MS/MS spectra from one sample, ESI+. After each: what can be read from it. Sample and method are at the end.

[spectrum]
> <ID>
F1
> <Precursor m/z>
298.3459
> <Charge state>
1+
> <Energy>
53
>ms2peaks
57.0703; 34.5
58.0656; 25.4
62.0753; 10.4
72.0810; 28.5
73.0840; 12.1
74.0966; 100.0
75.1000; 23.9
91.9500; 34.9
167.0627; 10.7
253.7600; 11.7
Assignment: Tentatively Ethyl-hexadecyl-dimethylammonium, CCCCCCCCCCCCCCCC[N+](C)(C)CC or a related isomer (C20H44N, [M]+). Class: Organonitrogen compounds. Elutes at 3.4 min.
Chance of each structure for C20H44N [M]+: Ethyl-hexadecyl-dimethylammonium, CCCCCCCCCCCCCCCC[N+](C)(C)CC 0.66 | other 0.34
Peak formulas, by exact mass: 57.0703: C4H9+ | 58.0656: C3H8N+ | 72.0810: C4H10N+ | 74.0966: C4H12N+

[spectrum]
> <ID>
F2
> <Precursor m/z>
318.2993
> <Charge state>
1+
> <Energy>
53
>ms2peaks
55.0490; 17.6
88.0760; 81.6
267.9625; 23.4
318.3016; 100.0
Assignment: Tentative composition C18H40NO3+. Elutes at 4.7 min.
Peak formulas, by exact mass: 88.0760: C4H10NO+ | 318.3016: C18H40NO3+ (precursor)

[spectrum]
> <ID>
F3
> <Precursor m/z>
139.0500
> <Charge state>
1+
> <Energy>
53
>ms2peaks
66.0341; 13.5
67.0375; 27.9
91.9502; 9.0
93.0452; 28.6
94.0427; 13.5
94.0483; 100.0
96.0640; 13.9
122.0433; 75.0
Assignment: C6H7N2O2+; most likely C6H6N2O2 as [M+H]+. No structure assigned. Some main peaks are unassigned, so the spectrum may be mixed. Elutes at 4.7 min.

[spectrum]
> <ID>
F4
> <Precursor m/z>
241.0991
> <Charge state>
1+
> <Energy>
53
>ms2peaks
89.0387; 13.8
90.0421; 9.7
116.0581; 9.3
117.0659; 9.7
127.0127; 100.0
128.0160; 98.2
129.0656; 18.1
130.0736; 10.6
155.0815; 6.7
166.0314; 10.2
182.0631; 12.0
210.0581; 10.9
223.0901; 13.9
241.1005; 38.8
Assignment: Likely iron adduct ion: FeC10H21N2O+. This scan alone may not settle the call. Elutes at 4.4 min.

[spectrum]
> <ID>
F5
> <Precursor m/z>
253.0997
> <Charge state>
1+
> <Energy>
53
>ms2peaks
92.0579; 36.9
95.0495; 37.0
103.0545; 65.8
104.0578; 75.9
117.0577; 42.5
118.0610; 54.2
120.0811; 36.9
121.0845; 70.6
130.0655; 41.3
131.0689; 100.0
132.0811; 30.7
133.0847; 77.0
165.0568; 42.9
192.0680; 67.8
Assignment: C12H17N2O2S+; most likely C12H16N2O2S as [M+H]+. No structure assigned. This scan alone may not settle the call. Elutes at 4.2 min.
Peak formulas, by exact mass: 95.0495: C6H7O+ | 103.0545: C8H7+ | 117.0577: C8H7N+• | 120.0811: C8H10N+ | 130.0655: C9H8N+ | 132.0811: C9H10N+

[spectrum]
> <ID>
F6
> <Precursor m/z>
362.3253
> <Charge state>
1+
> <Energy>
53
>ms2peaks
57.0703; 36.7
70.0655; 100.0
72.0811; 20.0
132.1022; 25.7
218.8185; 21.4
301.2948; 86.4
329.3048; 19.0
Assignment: Tentatively CCCCCCCCCCCCN(CCOCCO)CCOCCO or a related isomer (C20H43NO4, [M+H]+). Class: Organonitrogen compounds. This scan alone may not settle the call. Elutes at 4.4 min.
Chance of each structure for C20H43NO4 [M+H]+: CCCCCCCCCCCCN(CCOCCO)CCOCCO 0.59 | other 0.41
Peak formulas, by exact mass: 57.0703: C4H9+ | 70.0655: C4H8N+ | 72.0811: C4H10N+ | 132.1022: C6H14NO2+

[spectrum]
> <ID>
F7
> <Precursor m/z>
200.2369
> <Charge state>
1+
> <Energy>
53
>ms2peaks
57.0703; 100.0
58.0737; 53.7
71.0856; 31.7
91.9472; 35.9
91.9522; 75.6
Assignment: Composition C13H30N+; not identified further. Some main peaks are unassigned, so the spectrum may be mixed. Elutes at 4.0 min.

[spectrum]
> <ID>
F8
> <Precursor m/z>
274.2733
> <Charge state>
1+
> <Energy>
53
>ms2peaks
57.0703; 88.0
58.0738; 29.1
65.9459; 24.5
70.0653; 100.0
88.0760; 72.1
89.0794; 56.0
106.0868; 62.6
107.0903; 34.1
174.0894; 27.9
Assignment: Tentatively Lauryldiethanolamine, CCCCCCCCCCCCN(CCO)CCO or a related isomer (C16H35NO2, [M+H]+). Elutes at 4.3 min.
Chance of each structure: Lauryldiethanolamine, CCCCCCCCCCCCN(CCO)CCO as [M+H]+ 0.56 | Palmitic acid, CCCCCCCCCCCCCCCC(=O)O as [M+NH4]+ 0.18 | other 0.26
Peak formulas, by exact mass: 57.0703: C4H9+ | 70.0653: C4H8N+ | 88.0760: C4H10NO+ | 106.0868: C4H12NO2+

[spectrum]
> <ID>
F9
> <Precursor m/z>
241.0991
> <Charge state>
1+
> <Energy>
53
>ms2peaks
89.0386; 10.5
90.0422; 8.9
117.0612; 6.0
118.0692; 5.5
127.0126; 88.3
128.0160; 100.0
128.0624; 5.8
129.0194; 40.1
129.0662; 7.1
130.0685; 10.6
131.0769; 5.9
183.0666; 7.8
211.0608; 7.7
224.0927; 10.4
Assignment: Tentative composition C11H15N2O4+. What was isolated is the M+2 isotope of that ion. Elutes at 4.1 min.

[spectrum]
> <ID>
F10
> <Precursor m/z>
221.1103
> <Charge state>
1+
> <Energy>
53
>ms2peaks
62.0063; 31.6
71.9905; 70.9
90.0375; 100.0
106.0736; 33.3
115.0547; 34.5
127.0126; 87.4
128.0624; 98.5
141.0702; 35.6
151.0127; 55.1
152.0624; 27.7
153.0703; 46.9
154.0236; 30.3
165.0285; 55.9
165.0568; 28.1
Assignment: Composition C12H17N2S+; not identified further. This scan alone may not settle the call. Elutes at 4.1 min.

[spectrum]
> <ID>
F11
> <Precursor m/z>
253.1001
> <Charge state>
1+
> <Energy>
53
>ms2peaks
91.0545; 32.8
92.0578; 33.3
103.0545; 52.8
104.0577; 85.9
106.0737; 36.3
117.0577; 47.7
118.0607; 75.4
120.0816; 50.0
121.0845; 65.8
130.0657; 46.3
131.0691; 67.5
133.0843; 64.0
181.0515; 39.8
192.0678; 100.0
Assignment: Composition C12H17N2O2S+; not identified further. This scan alone may not settle the call. Some main peaks are unassigned, so the spectrum may be mixed. Elutes at 4.6 min.

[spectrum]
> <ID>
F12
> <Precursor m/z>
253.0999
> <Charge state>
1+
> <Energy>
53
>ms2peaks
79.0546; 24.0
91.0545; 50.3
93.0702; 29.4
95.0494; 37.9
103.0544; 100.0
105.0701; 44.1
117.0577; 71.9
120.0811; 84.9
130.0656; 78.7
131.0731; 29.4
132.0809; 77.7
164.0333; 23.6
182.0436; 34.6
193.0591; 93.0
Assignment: C12H17N2O2S+; most likely C12H16N2O2S as [M+H]+. No structure assigned. This scan alone may not settle the call. Elutes at 4.3 min.
Peak formulas, by exact mass: 79.0546: C6H7+ | 91.0545: C7H7+ | 93.0702: C7H9+ | 95.0494: C6H7O+ | 103.0544: C8H7+ | 105.0701: C8H9+ | 117.0577: C8H7N+• | 120.0811: C8H10N+ | 130.0656: C9H8N+ | 131.0731: C9H9N+• | 132.0809: C9H10N+

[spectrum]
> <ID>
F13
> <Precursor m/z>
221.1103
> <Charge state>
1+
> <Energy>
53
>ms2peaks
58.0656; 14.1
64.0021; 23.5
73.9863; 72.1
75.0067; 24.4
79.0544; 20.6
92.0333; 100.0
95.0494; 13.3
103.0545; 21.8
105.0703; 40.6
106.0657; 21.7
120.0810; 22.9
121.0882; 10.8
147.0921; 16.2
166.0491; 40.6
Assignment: Composition C12H17N2S+; not identified further. Some main peaks are unassigned, so the spectrum may be mixed. Elutes at 3.7 min.

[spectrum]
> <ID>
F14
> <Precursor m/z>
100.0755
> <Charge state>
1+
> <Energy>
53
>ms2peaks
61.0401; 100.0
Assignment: Tentative composition C5H10NO+. Some main peaks are unassigned, so the spectrum may be mixed. Elutes at 4.6 min.

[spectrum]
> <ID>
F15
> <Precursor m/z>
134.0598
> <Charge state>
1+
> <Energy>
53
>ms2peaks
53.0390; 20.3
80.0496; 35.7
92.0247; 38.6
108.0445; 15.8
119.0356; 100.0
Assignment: Tentative composition C8H8NO+. Elutes at 4.8 min.

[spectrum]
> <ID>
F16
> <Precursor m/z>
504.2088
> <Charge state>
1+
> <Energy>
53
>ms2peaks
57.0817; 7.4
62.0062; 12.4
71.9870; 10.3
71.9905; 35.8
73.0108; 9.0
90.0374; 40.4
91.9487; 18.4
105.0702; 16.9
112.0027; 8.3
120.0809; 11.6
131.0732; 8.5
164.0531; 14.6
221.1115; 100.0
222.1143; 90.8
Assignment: Unknown. Elutes at 3.9 min.

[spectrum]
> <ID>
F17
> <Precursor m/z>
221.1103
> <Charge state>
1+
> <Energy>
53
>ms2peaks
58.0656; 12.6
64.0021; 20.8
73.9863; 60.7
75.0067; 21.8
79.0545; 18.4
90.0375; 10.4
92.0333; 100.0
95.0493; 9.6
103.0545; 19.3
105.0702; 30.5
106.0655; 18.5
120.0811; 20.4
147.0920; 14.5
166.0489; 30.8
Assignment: Composition C12H17N2S+; not identified further. Possibly formed in the source. Some main peaks are unassigned, so the spectrum may be mixed. Elutes at 3.8 min.

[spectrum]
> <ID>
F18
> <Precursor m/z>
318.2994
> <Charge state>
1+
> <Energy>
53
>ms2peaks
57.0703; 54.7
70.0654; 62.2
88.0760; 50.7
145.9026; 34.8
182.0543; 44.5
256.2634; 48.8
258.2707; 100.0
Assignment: Composition C18H40NO3+; not identified further. Elutes at 4.4 min.
Peak formulas, by exact mass: 57.0703: C4H9+ | 256.2634: C16H34NO+ loss of C2H6O2

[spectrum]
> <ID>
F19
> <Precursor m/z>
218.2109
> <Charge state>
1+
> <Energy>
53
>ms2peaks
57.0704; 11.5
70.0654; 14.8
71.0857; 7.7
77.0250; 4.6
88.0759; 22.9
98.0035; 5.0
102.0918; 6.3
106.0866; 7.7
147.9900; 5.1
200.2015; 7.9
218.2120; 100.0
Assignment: Tentatively 2-[2-hydroxyethyl(octyl)amino]ethanol, CCCCCCCCN(CCO)CCO (C12H27NO2, [M+H]+). Class: Organonitrogen compounds. Elutes at 4.8 min.
Chance of each structure: 2-[2-hydroxyethyl(octyl)amino]ethanol, CCCCCCCCN(CCO)CCO as [M+H]+ 0.58 | Dodecanoic acid, CCCCCCCCCCCC(=O)O as [M+NH4]+ 0.07 | other 0.35
Peak formulas, by exact mass: 57.0704: C4H9+ | 70.0654: C4H8N+ | 71.0857: C5H11+ | 88.0759: C4H10NO+ | 102.0918: C5H12NO+ | 106.0866: C4H12NO2+ | 200.2015: C12H26NO+ loss of H2O | 218.2120: C12H28NO2+ (precursor)

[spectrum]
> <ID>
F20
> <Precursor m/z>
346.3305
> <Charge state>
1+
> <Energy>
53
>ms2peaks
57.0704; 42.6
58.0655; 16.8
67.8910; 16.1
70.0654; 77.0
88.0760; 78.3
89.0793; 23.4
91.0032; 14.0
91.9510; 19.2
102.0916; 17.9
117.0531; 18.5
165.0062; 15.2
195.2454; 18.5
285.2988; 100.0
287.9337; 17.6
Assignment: Composition C20H44NO3+; not identified further. Some main peaks are unassigned, so the spectrum may be mixed. Elutes at 4.2 min.

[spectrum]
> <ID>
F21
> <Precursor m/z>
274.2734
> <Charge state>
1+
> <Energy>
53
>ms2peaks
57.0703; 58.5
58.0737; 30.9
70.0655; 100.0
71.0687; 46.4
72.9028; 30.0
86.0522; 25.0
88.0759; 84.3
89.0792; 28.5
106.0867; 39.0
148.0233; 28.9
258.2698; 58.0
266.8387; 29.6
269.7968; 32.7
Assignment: Composition C16H36NO2+; not identified further. Some main peaks are unassigned, so the spectrum may be mixed. Elutes at 4.5 min.

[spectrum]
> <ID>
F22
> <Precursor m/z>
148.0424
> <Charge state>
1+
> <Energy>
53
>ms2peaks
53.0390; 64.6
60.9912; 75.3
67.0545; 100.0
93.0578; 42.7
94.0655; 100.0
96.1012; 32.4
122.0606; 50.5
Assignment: Composition C5H10NO2S+; not identified further. This scan alone may not settle the call. Some main peaks are unassigned, so the spectrum may be mixed. Elutes at 4.5 min.

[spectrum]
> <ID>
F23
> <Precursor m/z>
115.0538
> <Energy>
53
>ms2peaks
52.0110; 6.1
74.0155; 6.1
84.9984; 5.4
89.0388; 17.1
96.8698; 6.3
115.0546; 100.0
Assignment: Tentative composition C9H7+. This scan alone may not settle the call. Elutes at 3.2 min.
Peak formulas, by exact mass: 89.0388: C7H5+ loss of C2H2 | 115.0546: C9H7+ (precursor)

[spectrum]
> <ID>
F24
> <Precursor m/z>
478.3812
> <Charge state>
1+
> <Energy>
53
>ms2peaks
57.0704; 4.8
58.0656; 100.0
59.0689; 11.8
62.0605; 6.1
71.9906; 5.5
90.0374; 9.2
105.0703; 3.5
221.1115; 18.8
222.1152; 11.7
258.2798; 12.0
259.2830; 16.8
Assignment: Unassigned. Elutes at 3.8 min.

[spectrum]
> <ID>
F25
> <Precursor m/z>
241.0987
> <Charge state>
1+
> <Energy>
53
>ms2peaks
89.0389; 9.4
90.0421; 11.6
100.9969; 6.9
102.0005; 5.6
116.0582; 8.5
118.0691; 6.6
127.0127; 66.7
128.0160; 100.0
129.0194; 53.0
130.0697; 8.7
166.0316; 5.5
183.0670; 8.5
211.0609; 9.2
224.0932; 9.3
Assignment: Tentative composition C11H15N2O4+. What was isolated is the M+2 isotope of that ion. Elutes at 3.0 min.

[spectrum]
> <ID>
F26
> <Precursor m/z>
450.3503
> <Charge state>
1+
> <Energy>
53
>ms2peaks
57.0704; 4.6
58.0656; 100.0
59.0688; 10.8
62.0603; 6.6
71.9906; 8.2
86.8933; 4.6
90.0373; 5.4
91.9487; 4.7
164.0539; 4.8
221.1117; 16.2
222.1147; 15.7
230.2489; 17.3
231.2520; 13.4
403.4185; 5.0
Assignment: Candidate ion formulas, none certain: C26H48N3OS+, score 0.14. Elutes at 3.9 min.

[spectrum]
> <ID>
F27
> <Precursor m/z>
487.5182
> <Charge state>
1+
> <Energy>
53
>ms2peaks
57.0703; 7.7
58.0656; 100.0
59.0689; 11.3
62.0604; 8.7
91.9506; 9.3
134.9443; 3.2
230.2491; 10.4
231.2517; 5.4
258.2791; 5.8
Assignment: No confident match or formula. Elutes at 3.9 min.

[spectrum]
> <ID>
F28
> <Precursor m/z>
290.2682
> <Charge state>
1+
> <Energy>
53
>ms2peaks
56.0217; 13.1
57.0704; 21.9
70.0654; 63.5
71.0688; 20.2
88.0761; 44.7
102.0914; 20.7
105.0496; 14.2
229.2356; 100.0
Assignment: Tentative composition C16H36NO3+. Elutes at 4.6 min.
Peak formulas, by exact mass: 57.0704: C4H9+

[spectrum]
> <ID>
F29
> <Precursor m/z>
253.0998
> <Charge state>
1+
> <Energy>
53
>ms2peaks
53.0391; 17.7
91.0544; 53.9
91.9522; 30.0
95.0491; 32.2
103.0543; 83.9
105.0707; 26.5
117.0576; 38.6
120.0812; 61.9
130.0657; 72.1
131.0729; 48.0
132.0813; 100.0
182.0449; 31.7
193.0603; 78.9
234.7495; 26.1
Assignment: C12H17N2O2S+; most likely C12H16N2O2S as [M+H]+. No structure assigned. This scan alone may not settle the call. Elutes at 4.7 min.
Peak formulas, by exact mass: 53.0391: C4H5+ | 91.0544: C7H7+ | 95.0491: C6H7O+ | 103.0543: C8H7+ | 105.0707: C8H9+ | 117.0576: C8H7N+• | 120.0812: C8H10N+ | 130.0657: C9H8N+ | 131.0729: C9H9N+• | 132.0813: C9H10N+

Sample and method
Organism or sample type: Rattus norvegicus
MS platform: Thermo Q Exactive Orbitrap
Sample metadata: time: 3 weeks treatment; health: control (group housed); treatment: vehicle (saline); material: serum; group: Control; chromatography: HILIC; SeQuant ZIC-HILIC (150 x 2.1mm,5um)
Data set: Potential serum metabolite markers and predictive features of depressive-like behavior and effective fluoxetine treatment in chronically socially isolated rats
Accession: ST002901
